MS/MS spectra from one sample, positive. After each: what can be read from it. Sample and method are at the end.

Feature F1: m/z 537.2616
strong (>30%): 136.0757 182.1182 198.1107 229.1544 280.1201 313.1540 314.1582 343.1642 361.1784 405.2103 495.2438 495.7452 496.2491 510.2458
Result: No confident match or formula. Eluted at 180 s.

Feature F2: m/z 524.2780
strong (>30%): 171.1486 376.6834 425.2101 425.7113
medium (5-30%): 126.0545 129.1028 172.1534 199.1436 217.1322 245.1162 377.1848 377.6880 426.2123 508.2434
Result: Fragments with one fitting formula: 129.1028 C6H13N2O+. Eluted at 173 s.

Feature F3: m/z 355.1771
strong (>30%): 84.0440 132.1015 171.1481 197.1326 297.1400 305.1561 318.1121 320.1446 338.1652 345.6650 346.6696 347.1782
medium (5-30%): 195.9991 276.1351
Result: Ion formula probably C19H23N4O3+. A better scan would help confirm this. Much of the strong signal is not assigned to this ion. Eluted at 174 s.

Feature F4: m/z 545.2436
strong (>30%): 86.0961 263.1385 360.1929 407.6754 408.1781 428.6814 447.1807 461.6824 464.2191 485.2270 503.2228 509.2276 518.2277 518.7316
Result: Fragments with one fitting formula: 86.0961 C5H12N+. Eluted at 179 s.

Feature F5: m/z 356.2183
strong (>30%): 86.0956 [C5H12N+] 129.0656 [C5H9N2O2+] 197.1272
medium (5-30%): 84.0440 [C4H6NO+] 119.0461 [C3H7N2O3+] 120.0810 [C8H10N+] 132.0979 141.0992 172.1109 182.0928 [C8H12N3O2+ (loss of C9H18O3)] 210.0970 300.1037 306.1484 352.6559
Result: Ion formula probably C17H30N3O5+. Eluted at 177 s.

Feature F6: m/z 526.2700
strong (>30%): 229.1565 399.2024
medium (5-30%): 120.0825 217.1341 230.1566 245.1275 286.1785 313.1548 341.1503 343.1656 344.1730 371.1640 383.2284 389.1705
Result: Unknown. Eluted at 178 s.

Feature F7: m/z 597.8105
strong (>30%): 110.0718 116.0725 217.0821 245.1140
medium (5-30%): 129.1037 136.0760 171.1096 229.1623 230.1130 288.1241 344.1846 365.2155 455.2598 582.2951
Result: Fragments with one fitting formula: 136.0760 C8H10NO+. Eluted at 178 s.

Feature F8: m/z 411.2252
strong (>30%): 84.0440 [C4H6NO+] 155.0817 [C7H11N2O2+] 167.0817 [C8H11N2O2+] 169.1341 [C9H17N2O+] 197.1293 [C10H17N2O2+] 215.1368 241.0834
medium (5-30%): 127.0862 [C6H11N2O+] 136.0754 [C8H10NO+] 170.1361 195.0765 [C9H11N2O3+] 339.1347 367.2307 368.2372
Result: Ion formula probably C19H31N4O6+. A better scan would help confirm this. Eluted at 176 s.

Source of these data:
Sample origin: Cutibacterium acnes
MS platform: maXis
Study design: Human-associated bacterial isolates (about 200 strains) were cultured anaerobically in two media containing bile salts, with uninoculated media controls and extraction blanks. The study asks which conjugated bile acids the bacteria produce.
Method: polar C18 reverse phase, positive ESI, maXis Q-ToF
Strain: Propionibacterium acnes HL020PA1
Extract: methanol
Time: 72 h anaerobic incubation
Medium: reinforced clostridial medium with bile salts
Material: bacterial culture
Project: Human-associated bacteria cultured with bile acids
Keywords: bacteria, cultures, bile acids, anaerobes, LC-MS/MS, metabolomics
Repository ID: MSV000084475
